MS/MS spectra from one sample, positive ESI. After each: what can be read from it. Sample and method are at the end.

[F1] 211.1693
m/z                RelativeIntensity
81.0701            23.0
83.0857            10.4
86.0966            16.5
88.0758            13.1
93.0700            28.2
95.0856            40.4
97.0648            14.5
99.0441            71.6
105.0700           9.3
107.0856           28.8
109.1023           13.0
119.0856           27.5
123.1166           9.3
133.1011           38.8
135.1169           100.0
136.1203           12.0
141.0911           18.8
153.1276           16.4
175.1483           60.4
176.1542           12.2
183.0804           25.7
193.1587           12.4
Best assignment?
Precursor loses H2O to 193.1587, 2 H2O to 175.1483. Low-mass fragments fit 153.1276 C10H17O+, 107.0856 C8H11+, 95.0856 C7H11+, 93.0700 C7H9+, 83.0857 C6H11+, 81.0701 C6H9+. RT = 4.1 min

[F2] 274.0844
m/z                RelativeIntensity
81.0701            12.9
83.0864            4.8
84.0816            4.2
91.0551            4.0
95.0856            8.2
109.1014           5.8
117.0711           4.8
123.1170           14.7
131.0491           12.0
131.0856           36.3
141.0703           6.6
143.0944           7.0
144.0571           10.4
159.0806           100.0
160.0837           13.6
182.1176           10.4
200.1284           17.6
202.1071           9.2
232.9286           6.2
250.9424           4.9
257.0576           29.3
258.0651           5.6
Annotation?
Tentative composition C11H17NO5P+. Estimated probability 0.63. RT = 4.2 min.
Assigned peaks: 257.0576 C11H14O5P+ (NH3 lost); 182.1176 C10H16NO2+ (CHO3P lost); 141.0703 C11H9+; 131.0856 C10H11+; 131.0491 C9H7O+; 109.1014 C8H13+; 95.0856 C7H11+; 83.0864 C6H11+; 81.0701 C6H9+

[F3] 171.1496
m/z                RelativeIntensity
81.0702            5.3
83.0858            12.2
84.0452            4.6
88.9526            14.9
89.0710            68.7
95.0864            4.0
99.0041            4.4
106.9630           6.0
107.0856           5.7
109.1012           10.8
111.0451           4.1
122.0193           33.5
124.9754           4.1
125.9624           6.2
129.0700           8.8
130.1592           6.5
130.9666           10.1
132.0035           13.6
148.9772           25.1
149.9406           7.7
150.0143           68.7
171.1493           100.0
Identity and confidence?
Tentative composition C9H19N2O+. This spectrum alone may not be enough to confirm it. RT = 4.1 min

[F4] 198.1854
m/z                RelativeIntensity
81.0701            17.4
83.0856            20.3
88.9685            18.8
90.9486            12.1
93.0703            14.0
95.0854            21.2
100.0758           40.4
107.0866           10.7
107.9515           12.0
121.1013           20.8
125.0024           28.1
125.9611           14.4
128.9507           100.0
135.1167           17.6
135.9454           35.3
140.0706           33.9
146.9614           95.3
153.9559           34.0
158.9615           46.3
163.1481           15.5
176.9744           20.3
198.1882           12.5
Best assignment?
The ion is C12H24NO+. Another ion of the same compound would help confirm this. Much of the strong signal is not assigned to this ion. RT = 4.2 min

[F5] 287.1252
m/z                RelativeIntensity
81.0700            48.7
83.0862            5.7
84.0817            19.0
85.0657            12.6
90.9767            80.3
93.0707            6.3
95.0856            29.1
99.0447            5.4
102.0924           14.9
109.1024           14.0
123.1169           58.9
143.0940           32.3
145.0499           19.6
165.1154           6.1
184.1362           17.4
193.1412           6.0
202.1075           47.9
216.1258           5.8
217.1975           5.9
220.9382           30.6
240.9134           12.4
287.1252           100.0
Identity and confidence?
Low-mass fragments fit 99.0447 C5H7O2+, 95.0856 C7H11+, 93.0707 C7H9+, 85.0657 C5H9O+, 84.0817 C5H10N+, 83.0862 C6H11+, 81.0700 C6H9+. RT = 4.1 min

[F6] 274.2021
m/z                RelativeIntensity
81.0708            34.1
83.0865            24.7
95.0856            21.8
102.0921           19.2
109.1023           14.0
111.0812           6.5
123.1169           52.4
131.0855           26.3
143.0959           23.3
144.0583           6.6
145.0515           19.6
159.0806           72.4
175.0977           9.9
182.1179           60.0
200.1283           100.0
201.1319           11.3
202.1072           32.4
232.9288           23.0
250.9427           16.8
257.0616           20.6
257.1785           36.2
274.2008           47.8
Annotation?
Tentative composition C14H28NO4+. Estimated probability 0.69. RT = 4.1 min.
Assigned peaks: 274.2008 precursor; 202.1072 C9H16NO4+ (C5H12 lost); 200.1283 C10H18NO3+ (C4H10O lost); 131.0855 C10H11+; 111.0812 C7H11O+; 102.0921 C5H12NO+; 95.0856 C7H11+; 83.0865 C6H11+; 81.0708 C6H9+

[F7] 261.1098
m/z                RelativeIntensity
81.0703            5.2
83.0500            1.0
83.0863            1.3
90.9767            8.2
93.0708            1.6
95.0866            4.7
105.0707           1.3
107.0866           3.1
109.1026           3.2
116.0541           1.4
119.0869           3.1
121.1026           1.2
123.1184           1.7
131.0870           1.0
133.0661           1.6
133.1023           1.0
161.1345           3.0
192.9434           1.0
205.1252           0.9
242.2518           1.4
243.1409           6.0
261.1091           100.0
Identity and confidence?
Low-mass fragments fit 105.0707 C8H9+, 93.0708 C7H9+, 83.0863 C6H11+, 83.0500 C5H7O+, 81.0703 C6H9+. RT = 4.1 min

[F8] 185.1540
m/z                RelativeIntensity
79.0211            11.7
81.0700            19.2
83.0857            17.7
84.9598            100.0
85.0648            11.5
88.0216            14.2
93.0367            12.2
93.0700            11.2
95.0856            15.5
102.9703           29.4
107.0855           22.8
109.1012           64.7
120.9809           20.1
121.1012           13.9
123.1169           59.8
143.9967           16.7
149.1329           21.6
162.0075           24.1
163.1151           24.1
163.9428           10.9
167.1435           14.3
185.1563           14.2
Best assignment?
C11H21O2+; most likely C11H20O2 as [M+H]+. No structure assigned. Estimated probability 0.93. RT = 4.2 min.
Assigned peaks: 167.1435 C11H19O+ (H2O lost); 149.1329 C11H17+ (2 H2O lost); 109.1012 C8H13+ (C3H8O2 lost); 107.0855 C8H11+ (C3H10O2 lost); 95.0856 C7H11+ (C4H10O2 lost); 93.0700 C7H9+ (C4H12O2 lost); 85.0648 C5H9O+; 83.0857 C6H11+; 81.0700 C6H9+
Possible structures for C11H20O2 [M+H]+ (probability): delta-Undecalactone, CCCCCCC1CCCC(=O)O1, p=0.06; 1-(2-hydroxy-2,6,6-trimethylcyclohexyl)ethanone, CC(=O)C1C(C)(C)CCCC1(C)O, p=0.05; none of these, p=0.89

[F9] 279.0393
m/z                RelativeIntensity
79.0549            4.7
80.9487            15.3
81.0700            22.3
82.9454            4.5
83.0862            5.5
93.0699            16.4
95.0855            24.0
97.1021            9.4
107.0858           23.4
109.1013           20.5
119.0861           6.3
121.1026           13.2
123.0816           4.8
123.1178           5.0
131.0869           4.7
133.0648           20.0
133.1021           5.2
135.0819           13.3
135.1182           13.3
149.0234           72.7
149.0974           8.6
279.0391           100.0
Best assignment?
Tentative composition C12H13ClNaO4+. Estimated probability 0.62. RT = 4.2 min.
Assigned peaks: 279.0391 precursor; 149.0234 C8H5O3+; 133.1021 C10H13+; 133.0648 C9H9O+; 119.0861 C9H11+; 109.1013 C8H13+; 107.0858 C8H11+; 95.0855 C7H11+; 93.0699 C7H9+; 83.0862 C6H11+; 81.0700 C6H9+; 79.0549 C6H7+

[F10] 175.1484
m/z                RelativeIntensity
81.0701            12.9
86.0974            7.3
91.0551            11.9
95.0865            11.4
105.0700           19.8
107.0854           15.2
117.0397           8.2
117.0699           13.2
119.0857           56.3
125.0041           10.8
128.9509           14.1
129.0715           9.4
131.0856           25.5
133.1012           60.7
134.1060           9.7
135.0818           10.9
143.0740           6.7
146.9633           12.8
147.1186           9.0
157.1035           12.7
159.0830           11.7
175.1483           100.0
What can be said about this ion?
Precursor loses C3H6 to 133.1012, C4H8 to 119.0857, C5H8 to 107.0854. Low-mass fragments fit 133.1012 C10H13+, 131.0856 C10H11+, 119.0857 C9H11+, 117.0699 C9H9+, 107.0854 C8H11+, 105.0700 C8H9+, 91.0551 C7H7+, 81.0701 C6H9+. RT = 4.0 min

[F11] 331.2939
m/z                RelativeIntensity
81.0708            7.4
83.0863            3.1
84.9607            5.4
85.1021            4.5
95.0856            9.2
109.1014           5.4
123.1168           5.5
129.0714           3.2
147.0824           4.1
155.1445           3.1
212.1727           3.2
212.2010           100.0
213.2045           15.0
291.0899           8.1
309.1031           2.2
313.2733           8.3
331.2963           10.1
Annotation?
Tentative composition C18H39N2O3+. A better scan would help confirm this. Estimated probability 0.76. RT = 4.0 min.
Assigned peaks: 331.2963 precursor; 212.2010 C13H26NO+; 109.1014 C8H13+; 95.0856 C7H11+; 85.1021 C6H13+; 81.0708 C6H9+
Possible structures for C18H39N2O3 [M]+ (probability): CCCCCCCCCC(=O)NCCC[N+](C)(C)CC(O)CO, p=0.36; none of these, p=0.64

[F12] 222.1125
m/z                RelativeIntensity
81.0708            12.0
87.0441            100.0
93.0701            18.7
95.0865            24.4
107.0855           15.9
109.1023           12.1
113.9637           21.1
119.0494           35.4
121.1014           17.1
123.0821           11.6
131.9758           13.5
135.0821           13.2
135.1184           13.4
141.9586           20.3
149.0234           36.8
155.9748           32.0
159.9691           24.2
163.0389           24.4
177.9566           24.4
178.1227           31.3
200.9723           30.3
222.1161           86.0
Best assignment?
Tentative formulas, best first: C12H16NO3+, score 0.20. Precursor loses CO2 to 178.1227, C3H9N to 163.0389, C5H7NO3 to 93.0701. Low-mass fragments fit 107.0855 C8H11+, 95.0865 C7H11+, 93.0701 C7H9+, 87.0441 C4H7O2+, 81.0708 C6H9+. RT = 4.1 min

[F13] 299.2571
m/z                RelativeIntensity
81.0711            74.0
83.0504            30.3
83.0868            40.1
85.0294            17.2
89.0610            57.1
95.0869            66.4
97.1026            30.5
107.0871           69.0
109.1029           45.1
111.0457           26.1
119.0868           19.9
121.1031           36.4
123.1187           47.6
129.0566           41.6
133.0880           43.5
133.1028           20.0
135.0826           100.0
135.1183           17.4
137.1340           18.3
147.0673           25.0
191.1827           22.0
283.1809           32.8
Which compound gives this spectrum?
The ion is C18H35O3+. A better scan would help confirm this. Much of the strong signal is not assigned to this ion. RT = 4.2 min

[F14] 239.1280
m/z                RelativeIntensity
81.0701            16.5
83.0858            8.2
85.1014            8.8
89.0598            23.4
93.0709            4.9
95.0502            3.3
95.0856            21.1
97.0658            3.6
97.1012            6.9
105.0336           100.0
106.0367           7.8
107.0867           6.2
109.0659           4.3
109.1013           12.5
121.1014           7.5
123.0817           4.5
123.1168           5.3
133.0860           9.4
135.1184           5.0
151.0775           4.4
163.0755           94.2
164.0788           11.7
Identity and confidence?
C13H19O4+; most likely C13H18O4 as [M+H]+. No structure assigned. A better scan would help confirm this. Estimated probability 0.92. RT = 4.1 min.
Assigned peaks: 163.0755 C10H11O2+ (C3H8O2 lost); 133.0860 C6H13O3+; 109.1013 C8H13+; 105.0336 C7H5O+; 97.1012 C7H13+; 95.0856 C7H11+; 89.0598 C4H9O2+; 85.1014 C6H13+; 83.0858 C6H11+; 81.0701 C6H9+

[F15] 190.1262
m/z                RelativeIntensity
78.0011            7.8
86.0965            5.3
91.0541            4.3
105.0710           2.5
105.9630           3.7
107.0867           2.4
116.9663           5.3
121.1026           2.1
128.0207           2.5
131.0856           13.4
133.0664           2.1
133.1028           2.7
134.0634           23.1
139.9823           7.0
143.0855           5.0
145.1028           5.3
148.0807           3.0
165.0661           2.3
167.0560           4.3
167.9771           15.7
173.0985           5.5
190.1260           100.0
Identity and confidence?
Tentative composition C9H20NOS+. RT = 4.1 min

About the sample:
Listed for the study as a whole: Homo sapiens, Propionibacterium acnes
MS platform: Q Exactive
Preparation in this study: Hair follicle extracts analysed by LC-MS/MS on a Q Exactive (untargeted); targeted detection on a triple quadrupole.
Dataset: hair follicles propimycin detection
